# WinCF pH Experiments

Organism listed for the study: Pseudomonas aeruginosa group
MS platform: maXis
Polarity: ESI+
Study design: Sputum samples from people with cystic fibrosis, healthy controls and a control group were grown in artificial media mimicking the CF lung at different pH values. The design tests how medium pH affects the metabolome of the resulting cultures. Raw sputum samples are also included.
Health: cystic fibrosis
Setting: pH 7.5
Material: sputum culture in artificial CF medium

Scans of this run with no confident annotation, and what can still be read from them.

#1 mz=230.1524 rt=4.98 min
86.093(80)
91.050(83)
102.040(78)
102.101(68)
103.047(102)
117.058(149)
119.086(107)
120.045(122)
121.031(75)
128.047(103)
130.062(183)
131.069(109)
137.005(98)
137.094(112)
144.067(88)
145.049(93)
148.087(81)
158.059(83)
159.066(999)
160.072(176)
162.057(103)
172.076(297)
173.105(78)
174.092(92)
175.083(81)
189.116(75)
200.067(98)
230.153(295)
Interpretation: Ion formula C15H20NO+; adduct and structure open. A better scan would help confirm this. Much of the strong signal is not assigned to this ion.

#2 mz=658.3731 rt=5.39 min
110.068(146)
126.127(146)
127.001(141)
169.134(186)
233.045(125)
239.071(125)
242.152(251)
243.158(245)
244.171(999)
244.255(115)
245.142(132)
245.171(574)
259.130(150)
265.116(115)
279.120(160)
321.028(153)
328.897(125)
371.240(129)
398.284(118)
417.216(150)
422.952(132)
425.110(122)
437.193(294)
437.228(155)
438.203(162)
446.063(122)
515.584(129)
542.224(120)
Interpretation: Fragments with one fitting formula: 169.134 C9H17N2O+, 126.127 C8H16N+.

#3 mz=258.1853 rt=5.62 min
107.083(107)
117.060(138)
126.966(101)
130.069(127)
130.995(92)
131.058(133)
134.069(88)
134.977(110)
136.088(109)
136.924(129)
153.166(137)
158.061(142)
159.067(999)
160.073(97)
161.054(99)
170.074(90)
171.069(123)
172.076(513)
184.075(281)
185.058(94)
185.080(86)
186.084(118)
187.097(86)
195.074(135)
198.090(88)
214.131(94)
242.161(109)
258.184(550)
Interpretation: C17H24NO+; most likely C17H23NO as [M+H]+. No structure assigned.

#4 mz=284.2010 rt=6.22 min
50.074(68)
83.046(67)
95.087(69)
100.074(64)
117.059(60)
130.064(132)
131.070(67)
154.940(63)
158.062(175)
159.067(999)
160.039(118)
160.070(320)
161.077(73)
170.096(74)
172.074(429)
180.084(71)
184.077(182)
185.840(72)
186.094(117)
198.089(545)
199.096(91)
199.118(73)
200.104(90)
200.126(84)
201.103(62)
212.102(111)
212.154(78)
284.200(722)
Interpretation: Best ion formula, uncertain: C19H26NO+. A better scan would help confirm this.

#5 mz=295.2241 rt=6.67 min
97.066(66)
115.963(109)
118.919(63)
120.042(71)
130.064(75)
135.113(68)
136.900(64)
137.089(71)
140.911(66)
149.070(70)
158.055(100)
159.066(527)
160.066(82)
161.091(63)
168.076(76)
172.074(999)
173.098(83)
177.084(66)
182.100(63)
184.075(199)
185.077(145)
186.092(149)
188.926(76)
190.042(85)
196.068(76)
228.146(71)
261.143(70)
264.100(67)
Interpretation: Unknown.

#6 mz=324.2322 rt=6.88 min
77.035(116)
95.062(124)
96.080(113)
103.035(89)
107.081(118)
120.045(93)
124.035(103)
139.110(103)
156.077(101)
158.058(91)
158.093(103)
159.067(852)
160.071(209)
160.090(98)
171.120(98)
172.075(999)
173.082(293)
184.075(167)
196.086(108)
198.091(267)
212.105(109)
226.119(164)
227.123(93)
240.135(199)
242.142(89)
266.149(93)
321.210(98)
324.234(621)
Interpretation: Formula candidates: C22H30NO+ (score 0.71, explains 41%). Top candidate: [M+H]+ of C22H29NO. Assuming C22H30NO+: main product ions: 198.091 C13H12NO+, 172.075 C11H10NO+, 120.045 C7H6NO+, 96.080 C6H10N+.

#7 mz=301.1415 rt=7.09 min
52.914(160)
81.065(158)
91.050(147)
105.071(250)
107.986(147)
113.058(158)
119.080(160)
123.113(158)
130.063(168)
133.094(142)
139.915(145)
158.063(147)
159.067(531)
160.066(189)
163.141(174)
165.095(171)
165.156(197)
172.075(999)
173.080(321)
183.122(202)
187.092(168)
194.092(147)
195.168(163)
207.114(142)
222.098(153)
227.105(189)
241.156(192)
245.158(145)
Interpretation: Fragments with one fitting formula: 105.071 C8H9+.

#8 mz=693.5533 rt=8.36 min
98.103(115)
118.084(86)
138.054(112) "C7H8NO2+"
154.067(124)
169.083(91)
184.071(456)
184.099(107) "C12H12N2+•"
287.289(106)
309.281(94)
321.232(95)
327.309(118)
355.219(94)
361.285(92)
362.279(137)
363.248(134)
425.305(103) "C21H46O6P+"
509.490(89) "C33H65O3+"
543.321(95)
550.512(385)
551.049(97)
551.520(91)
552.458(148)
552.535(999) "C35H70NO3+"
552.621(89)
553.529(264) "C34H69N2O3+"
553.648(116)
554.540(87)
691.522(94)
Interpretation: Best ion formula, uncertain: C37H78N2O7P+. A better scan would help confirm this. Estimated probability 0.83.

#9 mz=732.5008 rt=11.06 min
124.997(33)
184.073(999)
185.074(71)
339.293(90)
590.515(30)
664.449(38)
687.443(194)
688.446(175) "C40H65O7P+•"
689.443(32)
Interpretation: Tentatively the lipid PC 34:6 (C42H72NO8P, [M+H-H2O]+). A better scan would help confirm this. Estimated probability 0.51.

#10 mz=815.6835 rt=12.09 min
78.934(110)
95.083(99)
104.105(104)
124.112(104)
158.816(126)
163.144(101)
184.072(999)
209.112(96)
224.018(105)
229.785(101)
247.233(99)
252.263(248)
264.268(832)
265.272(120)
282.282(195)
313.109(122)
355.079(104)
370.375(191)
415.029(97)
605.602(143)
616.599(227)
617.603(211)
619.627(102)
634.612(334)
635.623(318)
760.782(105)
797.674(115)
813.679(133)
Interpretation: Precursor loses H2O to 797.674, C6H12O6 to 635.623. Fragments with one fitting formula: 163.144 C7H19N2O2+, 124.112 C8H14N+.
